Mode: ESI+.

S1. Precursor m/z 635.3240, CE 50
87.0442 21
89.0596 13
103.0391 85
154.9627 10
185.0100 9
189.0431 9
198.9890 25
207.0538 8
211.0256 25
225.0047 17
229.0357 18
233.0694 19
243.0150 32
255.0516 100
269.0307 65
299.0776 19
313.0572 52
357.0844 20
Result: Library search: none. No formula scored well. Small ions: 103.0391 C4H7O3+, 89.0596 C4H9O2+, 87.0442 C4H7O2+.

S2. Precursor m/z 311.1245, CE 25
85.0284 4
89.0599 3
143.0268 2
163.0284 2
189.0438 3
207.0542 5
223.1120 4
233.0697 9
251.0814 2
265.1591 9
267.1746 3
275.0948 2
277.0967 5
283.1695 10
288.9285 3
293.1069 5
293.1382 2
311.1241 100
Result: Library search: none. No formula scored well. Small ions: 89.0599 C4H9O2+, 85.0284 C4H5O2+. Possible markers: 89.0599 (polyethylene glycol unit).

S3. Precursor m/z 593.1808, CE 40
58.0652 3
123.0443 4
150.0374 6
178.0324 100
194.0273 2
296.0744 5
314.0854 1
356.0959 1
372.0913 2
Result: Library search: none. Candidate ion formulas, none certain: C27H33N2O11S+ (score 0.39, explains 100%).

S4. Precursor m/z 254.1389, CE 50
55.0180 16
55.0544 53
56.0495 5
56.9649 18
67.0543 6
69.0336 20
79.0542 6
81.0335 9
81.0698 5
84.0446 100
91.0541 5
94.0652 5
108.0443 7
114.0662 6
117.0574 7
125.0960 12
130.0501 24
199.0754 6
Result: Ion formula probably C13H20NO4+. Class: Carboxylic acids and derivatives.
Assigned peaks: 55.0180 C3H3O+; 55.0544 C4H7+; 56.0495 C3H6N+; 67.0543 C5H7+; 69.0336 C4H5O+; 79.0542 C6H7+; 81.0335 C5H5O+; 81.0698 C6H9+; 84.0446 C4H6NO+; 91.0541 C7H7+; 94.0652 C6H8N+; 108.0443 C6H6NO+; 125.0960 C8H13O+; 130.0501 C5H8NO3+

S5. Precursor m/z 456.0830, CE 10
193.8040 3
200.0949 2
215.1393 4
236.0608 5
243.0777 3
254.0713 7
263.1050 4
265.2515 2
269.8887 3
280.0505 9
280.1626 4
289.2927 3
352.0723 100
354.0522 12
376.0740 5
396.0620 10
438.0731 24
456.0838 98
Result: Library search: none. No formula scored well. Mass differences fit H2O to 438.0731, C2H4O2 to 396.0620.

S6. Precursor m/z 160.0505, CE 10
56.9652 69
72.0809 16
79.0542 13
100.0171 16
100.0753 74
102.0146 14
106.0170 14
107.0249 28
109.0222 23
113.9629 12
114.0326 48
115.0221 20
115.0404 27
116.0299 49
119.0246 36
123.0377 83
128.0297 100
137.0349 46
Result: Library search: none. No formula scored well. Small ions: 79.0542 C6H7+, 72.0809 C4H10N+.

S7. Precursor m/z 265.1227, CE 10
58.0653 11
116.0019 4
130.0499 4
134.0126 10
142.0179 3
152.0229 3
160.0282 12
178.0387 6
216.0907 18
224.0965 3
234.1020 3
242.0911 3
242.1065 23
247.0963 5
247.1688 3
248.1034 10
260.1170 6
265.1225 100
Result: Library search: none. No formula scored well. Small ions: 130.0499 C5H8NO3+, 58.0653 C3H8N+.

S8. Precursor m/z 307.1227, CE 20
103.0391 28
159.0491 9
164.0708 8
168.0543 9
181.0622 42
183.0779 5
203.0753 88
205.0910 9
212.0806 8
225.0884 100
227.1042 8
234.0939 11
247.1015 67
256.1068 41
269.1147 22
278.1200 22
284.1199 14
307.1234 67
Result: Probably not a sample metabolite as such: calcium adduct ion, CaC16H22NONa+.

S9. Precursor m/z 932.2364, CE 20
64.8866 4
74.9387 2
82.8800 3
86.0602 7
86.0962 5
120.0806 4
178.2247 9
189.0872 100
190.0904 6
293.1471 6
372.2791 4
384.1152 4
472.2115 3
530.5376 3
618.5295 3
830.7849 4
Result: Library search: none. No formula scored well. Small ions: 86.0962 C5H12N+, 86.0602 C4H8NO+.

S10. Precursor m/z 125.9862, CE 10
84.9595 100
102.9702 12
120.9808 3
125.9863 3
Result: Probably not a sample metabolite as such: calcium adduct ion, CaC3H4NO2+.

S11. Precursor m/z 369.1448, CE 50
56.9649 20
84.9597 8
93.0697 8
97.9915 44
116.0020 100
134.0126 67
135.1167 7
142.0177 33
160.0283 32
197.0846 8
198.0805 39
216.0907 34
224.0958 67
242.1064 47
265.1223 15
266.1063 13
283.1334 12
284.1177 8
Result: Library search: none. No formula scored well. Small ions: 135.1167 C10H15+, 93.0697 C7H9+.

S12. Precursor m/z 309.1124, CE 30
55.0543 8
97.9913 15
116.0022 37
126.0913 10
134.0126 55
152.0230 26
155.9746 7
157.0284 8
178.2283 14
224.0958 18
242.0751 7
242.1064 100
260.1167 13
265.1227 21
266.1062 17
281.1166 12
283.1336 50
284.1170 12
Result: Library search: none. No formula scored well. Mass differences fit CO to 281.1166, HNCO to 266.1062, CO2 to 265.1227. Small ions: 126.0913 C7H12NO+, 55.0543 C4H7+.

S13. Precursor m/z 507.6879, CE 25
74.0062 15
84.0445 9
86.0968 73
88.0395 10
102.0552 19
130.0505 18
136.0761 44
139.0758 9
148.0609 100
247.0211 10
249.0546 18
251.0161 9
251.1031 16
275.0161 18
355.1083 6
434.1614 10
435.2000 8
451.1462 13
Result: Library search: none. No formula scored well. Small ions: 148.0609 C5H10NO4+, 139.0758 C8H11O2+, 136.0761 C8H10NO+, 130.0505 C5H8NO3+, 102.0552 C4H8NO2+, 88.0395 C3H6NO2+, 86.0968 C5H12N+, 84.0445 C4H6NO+. Possible markers: 136.0761 (tyrosine immonium), 86.0968 (leucine or isoleucine immonium).

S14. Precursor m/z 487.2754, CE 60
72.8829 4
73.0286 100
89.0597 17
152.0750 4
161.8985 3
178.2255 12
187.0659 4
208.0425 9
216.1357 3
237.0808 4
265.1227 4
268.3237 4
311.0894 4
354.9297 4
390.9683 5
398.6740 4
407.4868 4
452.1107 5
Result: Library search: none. No formula scored well. Small ions: 89.0597 C4H9O2+, 73.0286 C3H5O2+. Possible markers: 89.0597 (polyethylene glycol unit).

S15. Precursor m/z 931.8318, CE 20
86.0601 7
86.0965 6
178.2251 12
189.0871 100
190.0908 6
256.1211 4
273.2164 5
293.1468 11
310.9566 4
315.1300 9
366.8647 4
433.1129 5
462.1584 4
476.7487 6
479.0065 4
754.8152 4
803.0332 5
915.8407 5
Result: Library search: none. No formula scored well. Small ions: 86.0965 C5H12N+, 86.0601 C4H8NO+.

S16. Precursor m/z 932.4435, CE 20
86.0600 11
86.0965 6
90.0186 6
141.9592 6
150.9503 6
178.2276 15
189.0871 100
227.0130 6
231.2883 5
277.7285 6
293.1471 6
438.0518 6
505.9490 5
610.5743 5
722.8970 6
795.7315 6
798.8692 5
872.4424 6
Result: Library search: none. No formula scored well. Small ions: 86.0965 C5H12N+, 86.0600 C4H8NO+.

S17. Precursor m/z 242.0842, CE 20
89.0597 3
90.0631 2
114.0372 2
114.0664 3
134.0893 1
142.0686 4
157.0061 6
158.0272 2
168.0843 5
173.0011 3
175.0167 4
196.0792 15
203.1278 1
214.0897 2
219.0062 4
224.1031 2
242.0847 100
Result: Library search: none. No formula scored well. Mass differences fit CO to 214.0897, CH2O2 to 196.0792, C2H2O3 to 168.0843. Small ions: 114.0664 C4H8N3O+, 89.0597 C4H9O2+. Possible markers: 89.0597 (polyethylene glycol unit).

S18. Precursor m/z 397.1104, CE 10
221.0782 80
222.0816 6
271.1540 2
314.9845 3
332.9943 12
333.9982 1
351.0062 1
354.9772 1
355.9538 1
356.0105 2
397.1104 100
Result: Ion formula probably C16H22NaO10+. Another ion of the same compound would help confirm this.
Assigned peaks: 221.0782 C10H14NaO4+; 397.1104 precursor

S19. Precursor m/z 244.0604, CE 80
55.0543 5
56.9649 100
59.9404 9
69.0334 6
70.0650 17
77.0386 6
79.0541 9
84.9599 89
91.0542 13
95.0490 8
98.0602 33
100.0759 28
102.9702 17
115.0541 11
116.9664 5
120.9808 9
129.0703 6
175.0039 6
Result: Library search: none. No formula scored well. Small ions: 129.0703 C10H9+, 115.0541 C9H7+, 100.0759 C5H10NO+, 95.0490 C6H7O+, 91.0542 C7H7+, 79.0541 C6H7+, 77.0386 C6H5+, 69.0334 C4H5O+.

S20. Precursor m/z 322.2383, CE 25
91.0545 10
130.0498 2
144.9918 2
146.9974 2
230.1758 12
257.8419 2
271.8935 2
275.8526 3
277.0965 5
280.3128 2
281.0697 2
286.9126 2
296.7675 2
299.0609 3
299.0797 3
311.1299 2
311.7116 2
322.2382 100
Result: Ion formula probably C19H32NO3+.

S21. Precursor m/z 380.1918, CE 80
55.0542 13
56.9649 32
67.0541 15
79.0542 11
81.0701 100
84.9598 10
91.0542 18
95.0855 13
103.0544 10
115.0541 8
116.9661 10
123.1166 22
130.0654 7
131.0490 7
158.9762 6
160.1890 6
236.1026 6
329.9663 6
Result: Ion C16H30NO9+, likely [M+NH4]+ of C16H26O9; structure open. A better scan would help confirm this.
Assigned peaks: 55.0542 C4H7+; 67.0541 C5H7+; 79.0542 C6H7+; 81.0701 C6H9+; 91.0542 C7H7+; 95.0855 C7H11+; 103.0544 C8H7+; 115.0541 C9H7+; 123.1166 C9H15+; 131.0490 C9H7O+

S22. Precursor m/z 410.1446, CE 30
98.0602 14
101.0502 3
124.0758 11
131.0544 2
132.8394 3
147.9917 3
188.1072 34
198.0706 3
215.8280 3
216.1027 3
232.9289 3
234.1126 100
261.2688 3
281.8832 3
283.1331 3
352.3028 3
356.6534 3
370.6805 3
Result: Ion C19H24NO9+, likely [M+H]+ of C19H23NO9; structure open.
Ranked candidates for C19H23NO9 [M+H]+: O=C1CCCC(C(C(=O)OC2OC(C(=O)O)C(O)C(O)C2O)c2ccccc2)N1 (0.12); other (0.88)
Assigned peaks: 98.0602 C5H8NO+; 124.0758 C7H10NO+; 188.1072 C12H14NO+; 234.1126 C13H16NO3+

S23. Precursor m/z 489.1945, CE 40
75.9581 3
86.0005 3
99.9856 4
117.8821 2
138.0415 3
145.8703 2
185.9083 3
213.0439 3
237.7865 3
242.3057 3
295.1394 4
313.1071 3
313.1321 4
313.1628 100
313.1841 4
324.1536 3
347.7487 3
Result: Ion formula probably C20H34NaO12+.
Assigned peaks: 313.1628 C14H26NaO6+

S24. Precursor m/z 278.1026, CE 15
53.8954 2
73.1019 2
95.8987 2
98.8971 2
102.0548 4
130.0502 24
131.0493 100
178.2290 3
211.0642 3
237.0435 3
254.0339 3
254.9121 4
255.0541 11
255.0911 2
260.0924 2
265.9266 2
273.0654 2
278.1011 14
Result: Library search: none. Candidate ion formulas, none certain: C14H16NO5+ (score 0.94, explains 42%). Top candidate: [M+H]+ of C14H15NO5. Assuming C14H16NO5+: main product ions: 131.0493 C9H7O+, 130.0502 C5H8NO3+, 102.0548 C4H8NO2+.

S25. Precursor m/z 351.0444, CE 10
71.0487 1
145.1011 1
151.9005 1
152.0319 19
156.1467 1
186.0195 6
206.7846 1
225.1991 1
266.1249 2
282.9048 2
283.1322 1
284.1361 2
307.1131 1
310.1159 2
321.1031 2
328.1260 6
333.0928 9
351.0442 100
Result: Ion C13H16N2NaO4S2+, likely [M+Na]+ of C13H16N2O4S2; structure open. Class: Carboxylic acids and derivatives. Another ion of the same compound would help confirm this.
Assigned peaks: 71.0487 C4H7O+; 145.1011 C11H13+; 152.0319 C5H7NNaO3+; 351.0442 precursor

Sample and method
Study organism: Homo sapiens
Project: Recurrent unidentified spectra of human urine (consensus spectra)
